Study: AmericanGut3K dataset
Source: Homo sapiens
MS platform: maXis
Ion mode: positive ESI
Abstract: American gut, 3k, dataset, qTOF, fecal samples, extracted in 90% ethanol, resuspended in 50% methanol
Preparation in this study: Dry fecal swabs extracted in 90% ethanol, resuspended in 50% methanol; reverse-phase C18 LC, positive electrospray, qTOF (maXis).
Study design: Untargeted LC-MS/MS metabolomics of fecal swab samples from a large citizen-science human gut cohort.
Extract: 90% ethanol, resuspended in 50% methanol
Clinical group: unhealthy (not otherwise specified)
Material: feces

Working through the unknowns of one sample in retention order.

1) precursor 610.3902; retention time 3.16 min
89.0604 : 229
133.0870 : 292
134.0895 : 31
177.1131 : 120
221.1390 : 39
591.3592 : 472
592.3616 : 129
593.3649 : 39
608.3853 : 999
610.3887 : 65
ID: Fragments with one fitting formula: 89.0604 C4H9O2+. Commonly read as 89.0604 (polyethylene glycol unit), though other structures fit.

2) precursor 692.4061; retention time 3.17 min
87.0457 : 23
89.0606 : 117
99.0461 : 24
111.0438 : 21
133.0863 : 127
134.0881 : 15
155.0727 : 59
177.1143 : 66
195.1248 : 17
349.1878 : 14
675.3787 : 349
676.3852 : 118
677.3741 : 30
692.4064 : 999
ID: Ion formula probably C30H62NO16+. This ion alone may not settle the call.

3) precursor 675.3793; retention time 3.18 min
87.0464 : 41
89.0603 : 284 C4H9O2+
99.0427 : 35
111.0447 : 51 C6H7O2+
133.0856 : 241
155.0708 : 69 C8H11O3+
173.0789 : 34
177.1135 : 166
393.2085 : 43
437.2401 : 62 C20H37O10+
543.3029 : 38 C24H47O13+
587.3442 : 35
631.3458 : 42
675.3806 : 999 C30H59O16+ (precursor)
ID: Ion formula probably C30H59O16+. A better scan would help confirm this. Estimated probability 0.80.
Candidates for C30H58O16 [M+H]+, with the chance of each: COCC(OC)C(OC)C(OC1OC(COC2OC(COC)C(OC)C(OC)C2OC)C(OC)C(OC)C1OC)C(COC)OC, p=0.10; COC(=O)CCOCCOCCOCCOCCOCCOCCOCCOCCOCCOCCOCCOCCC(=O)OC, p=0.08; COCC(OC)C(OC)C(OC)C(COC1OC(COC)C(OC)C(OC2OC(COC)C(OC)C(OC)C2OC)C1OC)OC, p=0.08; COCC(OC)C(OC)C(OC)C(COC1OC(COC2OC(COC)C(OC)C(OC)C2OC)C(OC)C(OC)C1OC)OC, p=0.07; COC(=O)CCOCCOCCOCCOCCOCCOCCOCCOCCOCCOCCOCCOCCOC(C)=O, p=0.06; something else, p=0.61

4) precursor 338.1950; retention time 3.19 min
87.0446 : 280 C4H7O2+
89.0599 : 999 C4H9O2+
90.0636 : 79
99.0441 : 128 C5H7O2+
133.0872 : 483
144.0768 : 230
155.0747 : 74
166.0920 : 218
175.0958 : 142
177.1104 : 176
188.1029 : 150
197.1122 : 144
241.1371 : 73
261.1358 : 108
ID: Likely formula C16H29NO5 ([M+Na]+, ion C16H29NNaO5+). This ion alone may not settle the call. Estimated probability 0.81.

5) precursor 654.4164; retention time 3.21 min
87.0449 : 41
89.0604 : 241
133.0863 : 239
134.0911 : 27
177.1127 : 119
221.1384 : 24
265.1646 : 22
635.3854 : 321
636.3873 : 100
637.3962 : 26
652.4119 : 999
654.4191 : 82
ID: [M+NH4]+ of C28H58O15; best candidate, uncertain: HO-PEG14-OH, OCCOCCOCCOCCOCCOCCOCCOCCOCCOCCOCCOCCOCCOCCO. The selected precursor is its M+2 isotope peak. Estimated probability 0.68.

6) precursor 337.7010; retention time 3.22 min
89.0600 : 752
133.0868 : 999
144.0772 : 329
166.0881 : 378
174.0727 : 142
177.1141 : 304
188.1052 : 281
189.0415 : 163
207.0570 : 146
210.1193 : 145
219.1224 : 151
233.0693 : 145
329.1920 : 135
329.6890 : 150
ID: Fragments with one fitting formula: 89.0600 C4H9O2+. Commonly read as 89.0600 (polyethylene glycol unit), though other structures fit.

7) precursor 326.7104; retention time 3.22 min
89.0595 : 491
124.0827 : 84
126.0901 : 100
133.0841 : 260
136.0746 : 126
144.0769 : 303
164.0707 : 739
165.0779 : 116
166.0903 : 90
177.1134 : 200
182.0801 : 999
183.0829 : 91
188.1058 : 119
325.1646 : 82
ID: Fragments with one fitting formula: 89.0595 C4H9O2+. Commonly read as 89.0595 (polyethylene glycol unit), though other structures fit.

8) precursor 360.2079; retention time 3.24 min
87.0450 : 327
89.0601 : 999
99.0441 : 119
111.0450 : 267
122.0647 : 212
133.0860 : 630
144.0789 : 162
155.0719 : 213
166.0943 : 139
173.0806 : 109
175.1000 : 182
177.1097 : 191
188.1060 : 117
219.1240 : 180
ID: Fragments with one fitting formula: 111.0450 C6H7O2+, 89.0601 C4H9O2+, 87.0450 C4H7O2+. Commonly read as 89.0601 (polyethylene glycol unit), though other structures fit.

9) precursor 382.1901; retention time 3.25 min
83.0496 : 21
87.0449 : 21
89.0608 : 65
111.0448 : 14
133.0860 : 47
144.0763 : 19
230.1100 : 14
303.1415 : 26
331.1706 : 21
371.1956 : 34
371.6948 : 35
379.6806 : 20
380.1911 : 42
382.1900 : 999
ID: Fragments with one fitting formula: 111.0448 C6H7O2+, 89.0608 C4H9O2+, 87.0449 C4H7O2+, 83.0496 C5H7O+. Commonly read as 89.0608 (polyethylene glycol unit), though other structures fit.

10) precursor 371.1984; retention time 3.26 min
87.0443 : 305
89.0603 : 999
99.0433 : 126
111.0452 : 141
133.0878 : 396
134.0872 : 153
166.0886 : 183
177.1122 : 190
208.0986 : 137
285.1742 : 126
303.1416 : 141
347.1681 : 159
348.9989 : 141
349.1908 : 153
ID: Fragments with one fitting formula: 111.0452 C6H7O2+, 89.0603 C4H9O2+, 87.0443 C4H7O2+. Commonly read as 89.0603 (polyethylene glycol unit), though other structures fit.

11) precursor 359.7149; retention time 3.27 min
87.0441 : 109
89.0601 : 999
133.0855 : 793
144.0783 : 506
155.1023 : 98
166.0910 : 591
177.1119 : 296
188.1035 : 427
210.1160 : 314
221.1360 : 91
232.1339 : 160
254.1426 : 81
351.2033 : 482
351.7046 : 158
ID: Fragments with one fitting formula: 89.0601 C4H9O2+, 87.0441 C4H7O2+. Commonly read as 89.0601 (polyethylene glycol unit), though other structures fit.

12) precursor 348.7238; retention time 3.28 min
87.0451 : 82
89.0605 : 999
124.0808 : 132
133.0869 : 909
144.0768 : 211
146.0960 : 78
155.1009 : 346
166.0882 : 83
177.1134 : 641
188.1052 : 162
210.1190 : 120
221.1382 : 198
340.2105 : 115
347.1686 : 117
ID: Fragments with one fitting formula: 144.0768 C5H10N3O2+, 89.0605 C4H9O2+, 87.0451 C4H7O2+. Commonly read as 89.0605 (polyethylene glycol unit), though other structures fit.

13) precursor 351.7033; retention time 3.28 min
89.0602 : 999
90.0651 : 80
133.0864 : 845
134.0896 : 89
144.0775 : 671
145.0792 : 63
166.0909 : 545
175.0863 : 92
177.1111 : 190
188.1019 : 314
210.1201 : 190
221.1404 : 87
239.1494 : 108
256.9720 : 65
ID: Fragments with one fitting formula: 89.0602 C4H9O2+. Commonly read as 89.0602 (polyethylene glycol unit), though other structures fit.

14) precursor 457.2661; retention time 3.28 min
89.0599 : 999 C4H9O2+
133.0864 : 439
137.0634 : 119
155.0731 : 152 C11H9N+•
177.1126 : 254
195.1213 : 132
239.1465 : 137
243.1195 : 157 C7H19N2O7+
287.1485 : 262 C12H21N3O5+•
332.1007 : 254
412.2908 : 144
434.2032 : 146
446.2422 : 163
446.7533 : 95
ID: Ion formula probably C21H37N4O7+. Estimated probability 0.68.

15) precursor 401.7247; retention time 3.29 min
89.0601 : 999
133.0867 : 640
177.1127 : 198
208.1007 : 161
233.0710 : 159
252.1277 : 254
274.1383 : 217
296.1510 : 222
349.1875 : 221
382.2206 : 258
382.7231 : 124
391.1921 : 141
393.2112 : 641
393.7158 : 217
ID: Fragments with one fitting formula: 89.0601 C4H9O2+. Commonly read as 89.0601 (polyethylene glycol unit), though other structures fit.
